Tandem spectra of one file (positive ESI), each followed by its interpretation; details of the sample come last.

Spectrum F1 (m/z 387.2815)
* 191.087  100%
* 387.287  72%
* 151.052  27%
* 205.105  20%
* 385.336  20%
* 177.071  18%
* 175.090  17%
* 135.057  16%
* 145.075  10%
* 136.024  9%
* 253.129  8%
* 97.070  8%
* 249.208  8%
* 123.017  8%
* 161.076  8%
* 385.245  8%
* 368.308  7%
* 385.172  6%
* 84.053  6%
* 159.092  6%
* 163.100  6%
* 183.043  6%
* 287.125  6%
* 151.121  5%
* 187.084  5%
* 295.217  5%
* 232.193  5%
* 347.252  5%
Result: By mass alone: 159.092 C10H11N2+, 145.075 C9H9N2+. Eluted at 6.7 min.

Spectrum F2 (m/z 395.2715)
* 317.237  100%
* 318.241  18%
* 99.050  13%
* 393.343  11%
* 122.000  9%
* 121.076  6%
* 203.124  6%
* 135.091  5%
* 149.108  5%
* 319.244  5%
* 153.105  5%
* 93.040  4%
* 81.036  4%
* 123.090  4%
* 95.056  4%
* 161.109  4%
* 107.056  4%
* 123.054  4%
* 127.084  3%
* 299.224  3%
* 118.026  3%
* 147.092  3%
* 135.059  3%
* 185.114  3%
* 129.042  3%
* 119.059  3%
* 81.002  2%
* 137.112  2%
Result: By mass alone: 135.091 C8H11N2+, 121.076 C7H9N2+. Eluted at 6.0 min.

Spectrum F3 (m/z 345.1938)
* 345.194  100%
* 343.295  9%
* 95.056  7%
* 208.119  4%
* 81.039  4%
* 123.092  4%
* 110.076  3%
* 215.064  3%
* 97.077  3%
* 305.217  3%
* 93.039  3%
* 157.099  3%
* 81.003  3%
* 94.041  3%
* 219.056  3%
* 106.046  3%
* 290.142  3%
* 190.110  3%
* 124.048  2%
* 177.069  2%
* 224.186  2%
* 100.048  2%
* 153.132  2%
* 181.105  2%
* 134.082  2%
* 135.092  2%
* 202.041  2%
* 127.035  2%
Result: By mass alone: 135.092 C8H11N2+, 123.092 C7H11N2+. Eluted at 6.5 min.

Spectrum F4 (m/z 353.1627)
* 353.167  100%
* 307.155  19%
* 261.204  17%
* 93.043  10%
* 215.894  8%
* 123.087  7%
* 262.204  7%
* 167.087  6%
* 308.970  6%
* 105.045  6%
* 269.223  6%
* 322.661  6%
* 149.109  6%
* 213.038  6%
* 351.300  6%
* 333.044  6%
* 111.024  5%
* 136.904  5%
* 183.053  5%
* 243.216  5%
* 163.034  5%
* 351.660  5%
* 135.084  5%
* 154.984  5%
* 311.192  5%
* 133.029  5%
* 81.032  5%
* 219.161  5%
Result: Neutral losses: CH2O2 to 307.155. By mass alone: 105.045 C6H5N2+. Eluted at 5.3 min.

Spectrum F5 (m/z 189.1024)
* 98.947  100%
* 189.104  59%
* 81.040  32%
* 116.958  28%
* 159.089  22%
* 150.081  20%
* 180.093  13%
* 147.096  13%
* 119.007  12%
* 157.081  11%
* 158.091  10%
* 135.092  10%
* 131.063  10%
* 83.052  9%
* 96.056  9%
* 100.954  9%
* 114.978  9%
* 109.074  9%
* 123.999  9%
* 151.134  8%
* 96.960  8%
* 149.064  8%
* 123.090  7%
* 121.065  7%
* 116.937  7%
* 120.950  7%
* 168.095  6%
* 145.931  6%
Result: By mass alone: 135.092 C8H11N2+, 121.065 C8H9O+. Eluted at 6.7 min.

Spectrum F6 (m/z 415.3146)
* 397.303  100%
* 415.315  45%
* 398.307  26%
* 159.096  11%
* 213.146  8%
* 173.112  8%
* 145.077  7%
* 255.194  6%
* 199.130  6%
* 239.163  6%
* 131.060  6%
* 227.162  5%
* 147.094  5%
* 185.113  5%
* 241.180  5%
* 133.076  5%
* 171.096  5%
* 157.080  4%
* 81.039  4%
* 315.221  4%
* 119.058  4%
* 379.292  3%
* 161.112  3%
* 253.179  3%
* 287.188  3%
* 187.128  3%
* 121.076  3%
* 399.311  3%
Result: Neutral losses: H2O to 397.303. By mass alone: 131.060 C8H7N2+. Eluted at 5.3 min.

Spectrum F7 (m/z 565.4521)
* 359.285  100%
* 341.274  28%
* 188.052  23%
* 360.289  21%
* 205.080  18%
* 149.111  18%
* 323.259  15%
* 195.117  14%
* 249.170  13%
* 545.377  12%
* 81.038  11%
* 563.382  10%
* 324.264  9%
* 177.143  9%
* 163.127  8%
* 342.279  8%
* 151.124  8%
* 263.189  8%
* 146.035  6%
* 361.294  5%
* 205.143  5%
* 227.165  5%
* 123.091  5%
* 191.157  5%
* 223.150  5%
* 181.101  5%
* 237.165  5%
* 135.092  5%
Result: By mass alone: 151.124 C9H15N2+, 123.091 C7H11N2+. Eluted at 6.0 min.

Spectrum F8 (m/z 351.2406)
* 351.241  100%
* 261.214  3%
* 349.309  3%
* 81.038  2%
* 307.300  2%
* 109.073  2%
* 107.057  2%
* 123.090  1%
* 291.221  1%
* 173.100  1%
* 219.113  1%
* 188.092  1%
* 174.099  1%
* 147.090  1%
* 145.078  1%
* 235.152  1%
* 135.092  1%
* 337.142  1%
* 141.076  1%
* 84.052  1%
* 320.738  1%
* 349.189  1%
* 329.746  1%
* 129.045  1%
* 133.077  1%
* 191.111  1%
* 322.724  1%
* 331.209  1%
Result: By mass alone: 141.076 C5H9N4O+, 135.092 C8H11N2+, 129.045 C8H5N2+. Eluted at 6.3 min.

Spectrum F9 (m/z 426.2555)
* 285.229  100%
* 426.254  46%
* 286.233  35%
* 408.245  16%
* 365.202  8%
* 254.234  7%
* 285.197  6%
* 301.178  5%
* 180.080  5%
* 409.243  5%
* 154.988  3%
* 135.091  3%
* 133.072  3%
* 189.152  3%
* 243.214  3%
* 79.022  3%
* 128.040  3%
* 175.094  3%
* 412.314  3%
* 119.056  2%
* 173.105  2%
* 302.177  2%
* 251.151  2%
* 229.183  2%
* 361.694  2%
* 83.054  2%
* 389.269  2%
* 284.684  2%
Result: Unknown. Eluted at 5.2 min.

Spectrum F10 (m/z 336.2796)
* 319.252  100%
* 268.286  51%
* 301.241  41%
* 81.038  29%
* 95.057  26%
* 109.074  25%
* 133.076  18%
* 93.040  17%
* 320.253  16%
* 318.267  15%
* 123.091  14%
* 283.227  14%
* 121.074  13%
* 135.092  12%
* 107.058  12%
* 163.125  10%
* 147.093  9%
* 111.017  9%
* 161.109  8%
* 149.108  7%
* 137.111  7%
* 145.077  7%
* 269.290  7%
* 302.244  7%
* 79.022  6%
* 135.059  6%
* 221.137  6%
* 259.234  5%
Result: Neutral losses: NH3 to 319.252, H2O to 318.267, H2O + NH3 to 301.241. By mass alone: 135.092 C8H11N2+, 133.076 C8H9N2+, 123.091 C7H11N2+. Eluted at 6.6 min.

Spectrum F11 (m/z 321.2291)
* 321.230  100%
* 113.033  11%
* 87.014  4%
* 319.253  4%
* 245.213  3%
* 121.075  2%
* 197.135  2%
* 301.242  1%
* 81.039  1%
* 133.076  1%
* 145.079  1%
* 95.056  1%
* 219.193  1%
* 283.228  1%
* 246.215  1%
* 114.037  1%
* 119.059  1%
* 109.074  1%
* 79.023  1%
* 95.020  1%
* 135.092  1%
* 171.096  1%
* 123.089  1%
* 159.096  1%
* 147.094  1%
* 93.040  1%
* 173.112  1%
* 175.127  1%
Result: By mass alone: 135.092 C8H11N2+, 133.076 C8H9N2+. Eluted at 6.5 min.

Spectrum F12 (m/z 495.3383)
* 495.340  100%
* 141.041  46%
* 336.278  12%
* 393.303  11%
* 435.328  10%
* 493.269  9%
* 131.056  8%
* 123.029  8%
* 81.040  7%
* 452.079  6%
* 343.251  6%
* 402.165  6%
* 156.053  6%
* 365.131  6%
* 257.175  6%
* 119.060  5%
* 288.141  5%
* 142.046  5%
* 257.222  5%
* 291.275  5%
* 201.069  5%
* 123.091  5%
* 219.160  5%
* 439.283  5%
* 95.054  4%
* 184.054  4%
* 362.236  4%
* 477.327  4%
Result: By mass alone: 123.091 C7H11N2+, 119.060 C7H7N2+. Eluted at 5.4 min.

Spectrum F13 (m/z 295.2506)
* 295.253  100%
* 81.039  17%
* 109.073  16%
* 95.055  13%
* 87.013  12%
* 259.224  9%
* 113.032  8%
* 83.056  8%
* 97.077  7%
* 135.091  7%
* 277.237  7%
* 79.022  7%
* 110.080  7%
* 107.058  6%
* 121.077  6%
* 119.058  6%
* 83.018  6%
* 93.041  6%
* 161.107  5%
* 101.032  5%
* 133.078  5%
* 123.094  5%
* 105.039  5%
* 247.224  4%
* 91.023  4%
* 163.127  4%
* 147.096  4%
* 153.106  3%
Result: By mass alone: 97.077 C5H9N2+. Eluted at 6.0 min.

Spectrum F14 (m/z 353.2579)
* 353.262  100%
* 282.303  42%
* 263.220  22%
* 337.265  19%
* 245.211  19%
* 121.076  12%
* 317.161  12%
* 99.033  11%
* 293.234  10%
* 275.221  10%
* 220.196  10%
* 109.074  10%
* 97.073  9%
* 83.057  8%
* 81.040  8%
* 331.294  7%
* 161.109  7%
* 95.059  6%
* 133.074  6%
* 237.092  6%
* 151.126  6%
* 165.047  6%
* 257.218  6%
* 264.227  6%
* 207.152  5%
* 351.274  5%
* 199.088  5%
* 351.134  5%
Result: Neutral losses: C2H4O2 to 293.234. By mass alone: 121.076 C7H9N2+. Eluted at 6.8 min.

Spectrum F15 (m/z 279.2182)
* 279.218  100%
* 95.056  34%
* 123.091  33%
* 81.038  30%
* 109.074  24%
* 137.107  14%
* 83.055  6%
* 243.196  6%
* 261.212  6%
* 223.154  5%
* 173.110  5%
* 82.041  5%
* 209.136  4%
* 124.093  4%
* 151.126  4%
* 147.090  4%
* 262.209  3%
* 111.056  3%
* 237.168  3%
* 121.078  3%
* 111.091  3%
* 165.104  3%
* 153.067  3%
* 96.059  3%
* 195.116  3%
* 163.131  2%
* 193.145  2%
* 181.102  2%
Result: Neutral losses: 2 H2O to 243.196, C4H8 to 223.154. By mass alone: 137.107 C8H13N2+, 111.091 C6H11N2+, 111.056 C5H7N2O+. Eluted at 6.7 min.

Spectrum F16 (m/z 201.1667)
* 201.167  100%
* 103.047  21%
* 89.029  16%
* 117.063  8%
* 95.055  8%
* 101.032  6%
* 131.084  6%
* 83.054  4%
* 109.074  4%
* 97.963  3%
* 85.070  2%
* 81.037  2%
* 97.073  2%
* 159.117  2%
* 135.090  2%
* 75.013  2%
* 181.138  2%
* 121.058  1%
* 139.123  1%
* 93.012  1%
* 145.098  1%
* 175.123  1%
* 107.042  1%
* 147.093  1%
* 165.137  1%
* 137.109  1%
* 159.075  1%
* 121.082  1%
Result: No annotation. Eluted at 6.1 min.

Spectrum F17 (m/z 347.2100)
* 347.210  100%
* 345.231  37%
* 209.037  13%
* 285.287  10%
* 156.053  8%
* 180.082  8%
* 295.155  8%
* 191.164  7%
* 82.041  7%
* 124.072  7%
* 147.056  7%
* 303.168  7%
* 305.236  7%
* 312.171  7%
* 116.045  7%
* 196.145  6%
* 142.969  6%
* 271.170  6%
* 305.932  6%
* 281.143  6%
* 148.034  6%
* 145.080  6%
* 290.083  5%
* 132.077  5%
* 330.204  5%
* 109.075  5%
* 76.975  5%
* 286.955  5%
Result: Neutral losses: H2O + NH3 to 312.171. By mass alone: 109.075 C6H9N2+. Eluted at 5.8 min.

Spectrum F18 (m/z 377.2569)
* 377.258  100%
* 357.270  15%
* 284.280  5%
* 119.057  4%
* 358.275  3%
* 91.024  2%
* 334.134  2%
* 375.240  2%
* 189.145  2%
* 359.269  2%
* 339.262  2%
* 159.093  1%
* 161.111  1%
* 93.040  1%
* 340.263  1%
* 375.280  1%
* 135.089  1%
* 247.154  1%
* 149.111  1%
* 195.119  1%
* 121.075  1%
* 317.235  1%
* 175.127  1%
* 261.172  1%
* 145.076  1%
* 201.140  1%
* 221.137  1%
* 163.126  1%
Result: By mass alone: 145.076 C9H9N2+, 121.075 C7H9N2+. Eluted at 5.3 min.

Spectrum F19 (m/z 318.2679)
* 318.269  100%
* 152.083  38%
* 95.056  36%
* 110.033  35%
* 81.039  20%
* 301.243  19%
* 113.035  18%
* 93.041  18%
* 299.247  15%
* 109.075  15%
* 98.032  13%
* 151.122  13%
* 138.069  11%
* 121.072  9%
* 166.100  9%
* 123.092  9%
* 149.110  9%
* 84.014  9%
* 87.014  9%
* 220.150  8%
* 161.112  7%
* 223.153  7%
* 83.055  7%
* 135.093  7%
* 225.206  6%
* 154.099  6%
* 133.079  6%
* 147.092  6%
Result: By mass alone: 113.035 C4H5N2O2+. Eluted at 6.6 min.

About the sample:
Sample origin: Homo sapiens
Instrument: maXis
Material: feces on swab
Treatment: storage in 100% ethanol
Project: 20200205 FecalKit LCMS Evaluation
Tags: fecal, swabs
Repository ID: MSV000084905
